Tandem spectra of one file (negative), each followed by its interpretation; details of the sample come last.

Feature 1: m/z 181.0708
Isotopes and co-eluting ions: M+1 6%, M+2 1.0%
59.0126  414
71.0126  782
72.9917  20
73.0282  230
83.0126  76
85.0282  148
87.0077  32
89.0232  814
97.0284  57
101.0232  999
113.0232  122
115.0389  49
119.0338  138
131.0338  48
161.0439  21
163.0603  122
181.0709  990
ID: Tentative composition C6H13O6-. The call may need more than this one scan. RT 6.6 min. Energy setting: 35.

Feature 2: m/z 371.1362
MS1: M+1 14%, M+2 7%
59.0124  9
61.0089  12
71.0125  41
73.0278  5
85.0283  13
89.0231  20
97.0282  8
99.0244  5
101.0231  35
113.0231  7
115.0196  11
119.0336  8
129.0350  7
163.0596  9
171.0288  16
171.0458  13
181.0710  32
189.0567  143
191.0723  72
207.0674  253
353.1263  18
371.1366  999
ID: Tentative composition C14H24FO10-. RT 6.7 min. Energy setting: 35.
Peak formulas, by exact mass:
371.1366: C14H24FO10- precursor
353.1263: C14H22FO9- loss of H2O
191.0723: C8H12FO4-
181.0710: C6H13O6-

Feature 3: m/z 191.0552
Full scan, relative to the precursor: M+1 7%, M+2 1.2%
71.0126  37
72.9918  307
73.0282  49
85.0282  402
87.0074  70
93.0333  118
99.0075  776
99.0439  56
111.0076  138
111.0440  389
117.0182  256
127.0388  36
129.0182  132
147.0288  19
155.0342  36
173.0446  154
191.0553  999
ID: Tentative composition C7H11O6-. The call may need more than this one scan. RT 6.7 min. Energy setting: 35.

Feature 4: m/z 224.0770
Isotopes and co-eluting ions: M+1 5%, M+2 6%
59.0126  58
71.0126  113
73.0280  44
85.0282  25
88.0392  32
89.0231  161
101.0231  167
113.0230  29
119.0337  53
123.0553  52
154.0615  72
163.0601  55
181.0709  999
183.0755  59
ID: Likely formula C7H15NO7 ([M-H]-, ion C7H14NO7-). RT 6.8 min. Energy setting: 35.
Structure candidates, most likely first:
2-amino-3,4,5,6-tetrahydroxyhexanal, NC(C=O)C(O)C(O)C(O)CO as [M+HCOO]-, p=0.07
OCC(O)C(O)C(O)C(O)C1(CO)NO1 as [M-H]-, p=0.03
something else, p=0.90
Peak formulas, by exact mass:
181.0709: C6H13O6- loss of HNCO

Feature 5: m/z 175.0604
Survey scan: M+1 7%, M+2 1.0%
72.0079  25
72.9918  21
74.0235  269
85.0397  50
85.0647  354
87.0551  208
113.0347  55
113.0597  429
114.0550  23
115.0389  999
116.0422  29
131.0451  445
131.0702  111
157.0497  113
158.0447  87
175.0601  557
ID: Tentative composition C7H11O5-. The call may need more than this one scan. RT 6.9 min. Energy setting: 35.

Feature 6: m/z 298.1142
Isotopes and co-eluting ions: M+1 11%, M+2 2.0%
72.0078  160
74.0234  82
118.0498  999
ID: Losses from the precursor: C6H12O6 to 118.0498. Formula: undetermined. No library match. RT 7.1 min. Energy setting: 35.

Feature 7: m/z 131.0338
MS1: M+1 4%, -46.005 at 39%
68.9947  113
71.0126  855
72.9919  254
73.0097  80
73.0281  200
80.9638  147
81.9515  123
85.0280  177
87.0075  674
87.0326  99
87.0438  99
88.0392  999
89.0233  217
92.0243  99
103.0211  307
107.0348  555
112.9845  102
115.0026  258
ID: Losses from the precursor: C2H2O to 89.0233, CH2O2 to 85.0280, C2H4O2 to 71.0126. Fragments with one fitting formula: 107.0348 C3H7O4-. Formula: undetermined. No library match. RT 7.4 min. Energy setting: 35.

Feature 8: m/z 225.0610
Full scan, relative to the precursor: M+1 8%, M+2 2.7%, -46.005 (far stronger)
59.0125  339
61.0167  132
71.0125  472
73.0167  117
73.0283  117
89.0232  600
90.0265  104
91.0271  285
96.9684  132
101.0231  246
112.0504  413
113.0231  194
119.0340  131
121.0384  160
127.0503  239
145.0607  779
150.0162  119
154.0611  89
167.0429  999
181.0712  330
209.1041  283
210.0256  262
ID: Tentative composition C7H13O8-. Some main peaks are unassigned, so the spectrum may be mixed. RT 7.5 min. Energy setting: 35.

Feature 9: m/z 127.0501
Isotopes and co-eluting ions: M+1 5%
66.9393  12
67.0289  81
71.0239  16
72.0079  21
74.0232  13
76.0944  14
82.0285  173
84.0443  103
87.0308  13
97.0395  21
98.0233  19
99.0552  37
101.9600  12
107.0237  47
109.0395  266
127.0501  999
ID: Losses from the precursor: H2O to 109.0395, HNCO to 84.0443, CH3NO to 82.0285, C2H4O2 to 67.0289. Formula: undetermined. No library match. RT 7.6 min. Energy setting: 35.

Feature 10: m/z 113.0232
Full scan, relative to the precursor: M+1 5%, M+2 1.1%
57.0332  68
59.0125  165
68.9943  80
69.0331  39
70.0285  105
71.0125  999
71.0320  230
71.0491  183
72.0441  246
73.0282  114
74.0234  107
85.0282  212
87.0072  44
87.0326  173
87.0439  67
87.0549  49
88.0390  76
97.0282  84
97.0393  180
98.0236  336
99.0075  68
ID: Losses from the precursor: CO to 85.0282, C2H2O to 71.0125. Formula: undetermined. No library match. RT 7.6 min. Energy setting: 35.

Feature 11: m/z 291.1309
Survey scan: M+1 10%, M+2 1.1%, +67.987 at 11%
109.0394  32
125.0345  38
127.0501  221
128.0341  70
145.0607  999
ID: Composition C10H19N4O6-; not identified further. Another ion of the same compound would help confirm this. RT 7.6 min. Energy setting: 35.

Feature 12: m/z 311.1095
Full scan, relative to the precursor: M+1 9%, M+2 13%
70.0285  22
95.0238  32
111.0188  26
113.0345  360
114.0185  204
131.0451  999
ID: Losses from the precursor: C6H12O6 to 131.0451. Formula: undetermined. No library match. RT 7.6 min. Energy setting: 35.

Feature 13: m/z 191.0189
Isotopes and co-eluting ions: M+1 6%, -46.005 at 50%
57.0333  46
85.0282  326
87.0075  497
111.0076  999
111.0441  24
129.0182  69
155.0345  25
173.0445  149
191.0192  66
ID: Tentative composition C6H7O7-. A better scan would help confirm this. RT 7.9 min. Energy setting: 35.

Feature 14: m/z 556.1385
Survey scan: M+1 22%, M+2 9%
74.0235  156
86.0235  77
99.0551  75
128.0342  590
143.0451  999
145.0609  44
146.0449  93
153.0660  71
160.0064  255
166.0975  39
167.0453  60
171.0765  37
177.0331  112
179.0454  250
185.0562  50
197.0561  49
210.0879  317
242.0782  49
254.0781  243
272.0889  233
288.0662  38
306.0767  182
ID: Formula: undetermined. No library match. RT 8.1 min. Energy setting: 35.

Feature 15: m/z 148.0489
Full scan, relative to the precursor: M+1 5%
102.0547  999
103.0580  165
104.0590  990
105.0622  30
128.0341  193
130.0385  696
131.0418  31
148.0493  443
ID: Losses from the precursor: H2O to 130.0385, CO2 to 104.0590. Formula: undetermined. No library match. RT 8.3 min. Energy setting: 40.

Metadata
Organism: Saccharomyces cerevisiae
Mass spectrometer: Thermo Q Exactive Orbitrap
Sample: extract: 80% methanol; genotype: histone H3 H113N mutant; medium: yeast Synthetic Complete Medium; material: yeast cells
Dataset: A pathogenic role for histone H3 copper reductase activity in a yeast model of Friedreich’s Ataxia
